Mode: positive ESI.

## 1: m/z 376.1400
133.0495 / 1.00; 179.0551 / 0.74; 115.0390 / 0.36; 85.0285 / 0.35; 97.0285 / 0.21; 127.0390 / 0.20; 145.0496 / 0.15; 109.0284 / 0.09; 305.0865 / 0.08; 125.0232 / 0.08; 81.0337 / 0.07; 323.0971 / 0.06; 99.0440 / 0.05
Formula candidates: C19H22NO7+ (88% of fragment height). If C19H22NO7+: fragments: 179.0551 C6H11O6+, 145.0496 C6H9O4+, 133.0495 C5H9O4+, 127.0390 C6H7O3+, 125.0232 C6H5O3+, 115.0390 C5H7O3+, 109.0284 C6H5O2+, 99.0440 C5H7O2+, 97.0285 C5H5O2+, 85.0285 C4H5O2+, 81.0337 C5H5O+. tR 0.6 min.

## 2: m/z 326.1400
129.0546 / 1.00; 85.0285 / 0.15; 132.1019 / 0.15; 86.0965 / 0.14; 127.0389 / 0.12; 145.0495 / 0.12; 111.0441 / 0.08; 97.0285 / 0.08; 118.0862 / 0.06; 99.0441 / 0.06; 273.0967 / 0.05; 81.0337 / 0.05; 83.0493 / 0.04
Low-mass fragments fit 118.0862 C5H12NO2+, 97.0285 C5H5O2+, 86.0965 C5H12N+, 85.0285 C4H5O2+. Formula candidates: C19H20NO4+ (86% of fragment height). tR 0.6 min.

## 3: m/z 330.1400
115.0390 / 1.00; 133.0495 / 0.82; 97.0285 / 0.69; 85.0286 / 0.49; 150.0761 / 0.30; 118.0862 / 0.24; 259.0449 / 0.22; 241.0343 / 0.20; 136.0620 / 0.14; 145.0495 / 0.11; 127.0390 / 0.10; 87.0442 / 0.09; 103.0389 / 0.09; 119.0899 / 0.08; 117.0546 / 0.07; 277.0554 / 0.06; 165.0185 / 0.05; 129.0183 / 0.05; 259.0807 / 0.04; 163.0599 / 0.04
Losses from the precursor: C6H12O6 to 150.0761. Low-mass fragments fit 118.0862 C5H12NO2+, 117.0546 C5H9O3+, 115.0390 C5H7O3+, 103.0389 C4H7O3+, 97.0285 C5H5O2+, 87.0442 C4H7O2+, 85.0286 C4H5O2+. tR 0.6 min.

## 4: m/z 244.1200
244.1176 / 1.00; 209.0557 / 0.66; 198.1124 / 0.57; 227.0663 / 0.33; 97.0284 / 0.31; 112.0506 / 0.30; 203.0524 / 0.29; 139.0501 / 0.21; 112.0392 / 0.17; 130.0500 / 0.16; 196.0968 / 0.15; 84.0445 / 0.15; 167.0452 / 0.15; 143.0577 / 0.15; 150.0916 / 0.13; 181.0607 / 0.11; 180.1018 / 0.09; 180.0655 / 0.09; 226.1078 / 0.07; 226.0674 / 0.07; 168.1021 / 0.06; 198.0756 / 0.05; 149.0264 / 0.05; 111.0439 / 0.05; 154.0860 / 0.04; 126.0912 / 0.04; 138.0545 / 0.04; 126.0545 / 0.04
Low-mass fragments fit 150.0916 C9H12NO+, 130.0500 C5H8NO3+, 84.0445 C4H6NO+. Possible markers: 84.0445 (glutamate or glutamine fragment). tR 0.6 min.

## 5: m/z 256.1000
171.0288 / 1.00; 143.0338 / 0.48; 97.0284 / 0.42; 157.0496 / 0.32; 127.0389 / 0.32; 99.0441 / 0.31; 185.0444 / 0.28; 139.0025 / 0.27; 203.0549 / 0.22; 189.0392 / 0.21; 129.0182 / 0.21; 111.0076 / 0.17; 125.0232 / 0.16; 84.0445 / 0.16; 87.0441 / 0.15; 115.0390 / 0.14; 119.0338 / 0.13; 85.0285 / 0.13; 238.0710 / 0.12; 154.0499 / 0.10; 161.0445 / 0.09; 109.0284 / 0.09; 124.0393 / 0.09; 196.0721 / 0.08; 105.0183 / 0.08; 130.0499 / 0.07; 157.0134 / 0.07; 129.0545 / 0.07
Low-mass fragments fit 130.0499 C5H8NO3+, 115.0390 C5H7O3+, 111.0076 C5H3O3+, 87.0441 C4H7O2+, 85.0285 C4H5O2+, 84.0445 C4H6NO+. Possible markers: 84.0445 (glutamate or glutamine fragment). tR 0.6 min.

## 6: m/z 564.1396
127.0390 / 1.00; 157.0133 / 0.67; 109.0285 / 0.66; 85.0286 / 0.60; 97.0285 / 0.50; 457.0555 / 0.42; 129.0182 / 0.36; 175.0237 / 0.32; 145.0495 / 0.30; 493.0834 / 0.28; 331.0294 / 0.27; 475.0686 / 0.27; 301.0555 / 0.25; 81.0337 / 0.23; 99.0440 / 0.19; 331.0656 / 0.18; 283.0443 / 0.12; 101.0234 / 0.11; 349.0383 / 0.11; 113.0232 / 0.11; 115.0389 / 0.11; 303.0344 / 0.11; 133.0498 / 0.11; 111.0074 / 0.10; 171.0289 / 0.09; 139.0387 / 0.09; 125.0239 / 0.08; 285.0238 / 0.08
Low-mass fragments fit 127.0390 C6H7O3+, 125.0239 C6H5O3+, 115.0389 C5H7O3+, 113.0232 C5H5O3+, 111.0074 C5H3O3+, 109.0285 C6H5O2+, 101.0234 C4H5O3+, 97.0285 C5H5O2+, 85.0286 C4H5O2+, 81.0337 C5H5O+. Formula candidates: C22H32NO12P2+ (100% of fragment height). tR 0.6 min.

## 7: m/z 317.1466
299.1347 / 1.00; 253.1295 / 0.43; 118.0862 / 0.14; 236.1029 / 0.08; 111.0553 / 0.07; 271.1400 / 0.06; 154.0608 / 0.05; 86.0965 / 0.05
Losses from the precursor: CH2O2 + H2O to 253.1295. Formula candidates: C12H21N4O6+ (92% of fragment height). The first would be C12H20N4O6 as [M+H]+. If C12H21N4O6+: assigned ions: 299.1347 C12H19N4O5+, 271.1400 C11H19N4O4+, 253.1295 C11H17N4O3+, 236.1029 C11H14N3O3+, 154.0608 C6H8N3O2+, 118.0862 C5H12NO2+, 111.0553 C5H7N2O+, 86.0965 C5H12N+. tR 0.7 min.

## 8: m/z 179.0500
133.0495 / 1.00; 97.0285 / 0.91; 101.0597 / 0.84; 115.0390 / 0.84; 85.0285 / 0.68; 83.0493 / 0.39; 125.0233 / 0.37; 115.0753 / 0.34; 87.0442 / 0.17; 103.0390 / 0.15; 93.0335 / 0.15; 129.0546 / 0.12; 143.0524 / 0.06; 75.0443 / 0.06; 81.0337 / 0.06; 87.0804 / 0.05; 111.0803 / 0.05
Low-mass fragments fit 115.0390 C5H7O3+, 103.0390 C4H7O3+, 87.0442 C4H7O2+, 85.0285 C4H5O2+, 83.0493 C5H7O+, 75.0443 C3H7O2+. tR 0.9 min.

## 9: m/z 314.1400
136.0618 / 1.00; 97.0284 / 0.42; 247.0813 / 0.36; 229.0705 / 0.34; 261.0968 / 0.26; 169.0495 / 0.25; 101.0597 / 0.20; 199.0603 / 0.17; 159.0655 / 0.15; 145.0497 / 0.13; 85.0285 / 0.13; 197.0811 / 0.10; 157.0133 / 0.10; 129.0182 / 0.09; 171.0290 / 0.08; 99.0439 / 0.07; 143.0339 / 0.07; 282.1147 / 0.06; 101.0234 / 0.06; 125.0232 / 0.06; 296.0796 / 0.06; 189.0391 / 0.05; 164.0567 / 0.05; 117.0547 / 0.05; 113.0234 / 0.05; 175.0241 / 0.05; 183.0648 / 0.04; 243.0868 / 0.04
Low-mass fragments fit 101.0234 C4H5O3+, 85.0285 C4H5O2+. tR 1.2 min.

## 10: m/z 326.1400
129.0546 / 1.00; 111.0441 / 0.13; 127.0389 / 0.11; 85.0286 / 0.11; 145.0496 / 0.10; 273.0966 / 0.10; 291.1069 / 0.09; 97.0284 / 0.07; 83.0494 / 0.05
Low-mass fragments fit 85.0286 C4H5O2+. Formula candidates: C19H20NO4+ (78% of fragment height). tR 1.4 min.

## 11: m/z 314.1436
229.0707 / 1.00 "C10H13O6+ loss of CH11NO3"; 136.0618 / 0.86; 247.0812 / 0.65 "C10H15O7+ loss of CH9NO2"; 169.0496 / 0.62 "C8H9O4+ loss of C3H15NO5"; 261.0968 / 0.59 "C11H17O7+ loss of 2 H2O + NH3"; 145.0496 / 0.58 "C6H9O4+ loss of C5H15NO5"; 199.0601 / 0.46 "C9H11O5+ loss of C2H13NO4"; 101.0598 / 0.44 "C5H9O2+"; 97.0285 / 0.39 "C5H5O2+"; 157.0132 / 0.34 "C6H5O5+ loss of C5H19NO4"; 159.0654 / 0.28 "C7H11O4+ loss of C4H13NO5"; 129.0182 / 0.21 "C5H5O4+ loss of C6H19NO5"; 282.1142 / 0.17; 175.0238 / 0.16; 101.0235 / 0.15 "C4H5O3+"; 99.0443 / 0.14 "C5H7O2+"; 197.0807 / 0.14 "C10H13O4+ loss of CH11NO5"; 183.0654 / 0.14 "C9H11O4+ loss of C2H13NO5"; 85.0286 / 0.14 "C4H5O2+"; 113.0235 / 0.13 "C5H5O3+"; 125.0234 / 0.12 "C6H5O3+ loss of C5H19NO6"; 243.0866 / 0.11 "C11H15O6+ loss of H9NO3"; 117.0544 / 0.11 "C5H9O3+ loss of C6H15NO6"; 171.0292 / 0.11 "C7H7O5+ loss of C4H17NO4"; 189.0393 / 0.10; 143.0337 / 0.10 "C6H7O4+ loss of C5H17NO5"; 225.0762 / 0.09 "C11H13O5+ loss of H11NO4"; 115.0392 / 0.08 "C5H7O3+ loss of C6H17NO6"
C11H24NO9+; most likely C11H20O9 as [M+NH4]+. No structure assigned. Estimated probability 0.79. tR 1.5 min.

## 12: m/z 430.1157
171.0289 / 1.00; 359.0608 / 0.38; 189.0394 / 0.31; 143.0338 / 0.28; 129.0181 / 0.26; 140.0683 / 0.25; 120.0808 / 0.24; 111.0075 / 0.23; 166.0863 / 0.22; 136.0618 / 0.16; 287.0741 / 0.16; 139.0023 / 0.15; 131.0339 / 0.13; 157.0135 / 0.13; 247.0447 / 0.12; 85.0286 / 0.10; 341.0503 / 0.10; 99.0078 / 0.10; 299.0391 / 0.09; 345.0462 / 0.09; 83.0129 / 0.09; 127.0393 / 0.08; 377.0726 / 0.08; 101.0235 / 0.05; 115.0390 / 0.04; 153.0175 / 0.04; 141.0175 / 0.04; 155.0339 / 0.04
Low-mass fragments fit 157.0135 C6H5O5+, 127.0393 C6H7O3+, 120.0808 C8H10N+, 111.0075 C5H3O3+, 99.0078 C4H3O3+, 85.0286 C4H5O2+, 83.0129 C4H3O2+. Possible markers: 120.0808 (phenylalanine immonium). tR 1.6 min.

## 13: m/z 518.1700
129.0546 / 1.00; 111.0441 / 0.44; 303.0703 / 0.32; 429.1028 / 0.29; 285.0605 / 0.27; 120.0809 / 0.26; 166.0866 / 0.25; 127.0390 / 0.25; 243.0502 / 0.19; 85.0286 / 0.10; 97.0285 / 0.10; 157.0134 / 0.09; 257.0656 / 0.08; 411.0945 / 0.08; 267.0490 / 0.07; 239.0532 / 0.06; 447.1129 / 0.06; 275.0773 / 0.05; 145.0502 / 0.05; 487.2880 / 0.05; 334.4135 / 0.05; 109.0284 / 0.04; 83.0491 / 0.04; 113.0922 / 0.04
Low-mass fragments fit 120.0809 C8H10N+, 97.0285 C5H5O2+, 85.0286 C4H5O2+. Possible markers: 120.0809 (phenylalanine immonium). Formula candidates: C22H32NO11S+ (91% of fragment height). tR 1.7 min.

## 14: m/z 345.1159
345.1156 / 1.00 "C13H22NaO9+ precursor"; 283.0785 / 0.11 "C11H16NaO7+ loss of C2H6O2"; 327.0677 / 0.06; 285.0945 / 0.04 "C11H18NaO7+ loss of C2H4O2"; 153.0524 / 0.03 "C6H10NaO3+ loss of C7H12O6"; 313.0880 / 0.02 "C12H18NaO8+ loss of CH4O"; 203.0523 / 0.02 "C6H12NaO6+ loss of C7H10O3"; 255.0831 / 0.02 "C10H16NaO6+ loss of C3H6O3"; 299.0730 / 0.01 "C11H16NaO8+ loss of C2H6O"; 86.0963 / 0.01; 183.0625 / 0.01 "C7H12NaO4+ loss of C6H10O5"; 287.0726 / 0.01 "C10H16NaO8+ loss of C3H6O"; 142.0495 / 0.01; 185.1641 / 0.01; 229.0323 / 0.01 "C7H10NaO7+ loss of C6H12O2"
C13H22NaO9+; most likely C13H22O9 as [M+Na]+. No structure assigned. Estimated probability 0.73. tR 1.7 min.

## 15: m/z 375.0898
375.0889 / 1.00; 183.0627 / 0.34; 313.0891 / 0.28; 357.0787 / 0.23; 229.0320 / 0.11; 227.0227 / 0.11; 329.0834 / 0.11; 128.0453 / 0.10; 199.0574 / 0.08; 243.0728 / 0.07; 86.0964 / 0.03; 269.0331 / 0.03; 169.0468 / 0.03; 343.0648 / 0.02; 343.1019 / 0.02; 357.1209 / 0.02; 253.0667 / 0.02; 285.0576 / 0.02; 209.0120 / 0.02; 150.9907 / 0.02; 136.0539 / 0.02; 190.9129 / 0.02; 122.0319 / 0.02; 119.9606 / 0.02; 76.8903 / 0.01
Losses from the precursor: H2O to 357.0787, CH2O2 to 329.0834, C6H10O4 to 229.0320, C6H8O6 to 199.0574. Low-mass fragments fit 86.0964 C5H12N+. tR 2.0 min.

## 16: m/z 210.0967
175.0601 / 1.00 "C7H11O5+ loss of H2O + NH3"; 103.0390 / 0.40 "C4H7O3+ loss of C3H9NO3"; 115.0391 / 0.23 "C5H7O3+ loss of C2H9NO3"; 85.0286 / 0.18 "C4H5O2+ loss of C3H11NO4"; 121.0497 / 0.17 "C4H9O4+ loss of C3H7NO2"; 75.0443 / 0.11 "C3H7O2+ loss of C4H9NO4"; 87.0441 / 0.10 "C4H7O2+ loss of C3H9NO4"; 143.0338 / 0.07 "C6H7O4+ loss of CH9NO2"; 157.0860 / 0.07; 121.0650 / 0.07; 164.1067 / 0.07; 115.0753 / 0.06 "C6H11O2+ loss of CH5NO4"; 147.0651 / 0.06 "C6H11O4+ loss of CH5NO2"; 150.0548 / 0.05; 144.9617 / 0.05
Best ion formula, uncertain: C7H16NO6+. Estimated probability 0.60. tR 2.1 min.

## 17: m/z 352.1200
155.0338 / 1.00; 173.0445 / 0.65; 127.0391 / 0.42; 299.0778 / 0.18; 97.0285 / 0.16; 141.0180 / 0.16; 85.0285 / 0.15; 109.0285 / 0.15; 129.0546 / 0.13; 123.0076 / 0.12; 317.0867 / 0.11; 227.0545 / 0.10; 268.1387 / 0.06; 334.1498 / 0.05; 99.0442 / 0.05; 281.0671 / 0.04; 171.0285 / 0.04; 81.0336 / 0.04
Low-mass fragments fit 127.0391 C6H7O3+, 109.0285 C6H5O2+, 99.0442 C5H7O2+, 97.0285 C5H5O2+, 85.0285 C4H5O2+. Formula candidates: C20H18NO5+ (82% of fragment height). tR 2.2 min.

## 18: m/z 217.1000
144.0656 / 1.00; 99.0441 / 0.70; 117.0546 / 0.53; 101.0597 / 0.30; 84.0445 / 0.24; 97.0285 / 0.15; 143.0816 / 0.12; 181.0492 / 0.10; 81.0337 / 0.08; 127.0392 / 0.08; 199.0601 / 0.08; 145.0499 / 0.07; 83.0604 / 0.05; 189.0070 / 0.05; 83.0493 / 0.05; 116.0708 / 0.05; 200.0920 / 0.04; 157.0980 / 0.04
Low-mass fragments fit 143.0816 C6H11N2O2+, 97.0285 C5H5O2+, 84.0445 C4H6NO+, 83.0604 C4H7N2+, 81.0337 C5H5O+. Possible markers: 84.0445 (glutamate or glutamine fragment). tR 2.2 min.

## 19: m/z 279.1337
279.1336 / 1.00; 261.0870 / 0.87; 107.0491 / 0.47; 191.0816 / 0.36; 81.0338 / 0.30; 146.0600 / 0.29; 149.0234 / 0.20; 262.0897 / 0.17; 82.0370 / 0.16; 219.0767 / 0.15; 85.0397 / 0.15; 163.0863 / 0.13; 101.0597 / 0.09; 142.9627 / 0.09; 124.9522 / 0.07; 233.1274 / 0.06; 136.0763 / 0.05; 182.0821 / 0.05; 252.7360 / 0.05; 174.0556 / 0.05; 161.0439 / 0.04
Low-mass fragments fit 136.0763 C8H10NO+, 85.0397 C3H5N2O+, 81.0338 C5H5O+. tR 2.3 min.

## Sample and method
Organism: Serratia plymuthica
Mass spectrometer: Q-Exactive
Preparation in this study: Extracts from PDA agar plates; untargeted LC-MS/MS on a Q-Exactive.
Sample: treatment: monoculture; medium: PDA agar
Dataset: Fusarium - Serratia Interaction
Tags: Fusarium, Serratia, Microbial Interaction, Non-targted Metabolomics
